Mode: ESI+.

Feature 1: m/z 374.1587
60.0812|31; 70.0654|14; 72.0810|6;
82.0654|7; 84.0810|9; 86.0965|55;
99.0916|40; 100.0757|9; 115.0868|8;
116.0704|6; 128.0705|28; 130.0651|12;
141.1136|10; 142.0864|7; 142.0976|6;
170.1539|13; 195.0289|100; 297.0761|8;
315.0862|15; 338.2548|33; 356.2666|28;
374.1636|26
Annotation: Losses from the precursor: C3H9N to 315.0862. Small ions: 170.1539 C10H20NO+, 142.0976 C6H12N3O+, 142.0864 C7H12NO2+, 141.1136 C6H13N4+, 130.0651 C9H8N+, 128.0705 C6H10NO2+, 116.0704 C5H10NO2+, 115.0868 C5H11N2O+, 100.0757 C5H10NO+, 99.0916 C5H11N2+, 86.0965 C5H12N+, 84.0810 C5H10N+, 82.0654 C5H8N+, 72.0810 C4H10N+, 70.0654 C4H8N+, 60.0812 C3H10N+. Formula: undetermined. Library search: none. Retention time: 2.8 min.

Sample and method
Species: Homo sapiens
Instrument: Q Exactive
Study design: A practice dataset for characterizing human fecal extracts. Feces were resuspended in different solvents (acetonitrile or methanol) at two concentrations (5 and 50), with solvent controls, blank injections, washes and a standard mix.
Preparation in this study: Fecal samples resuspended in 5 or 50 percent ACN or MeOH; Q Exactive LC-MS/MS.
Material: feces
Extract: 5% methanol
Project: Fecal characterization test dataset
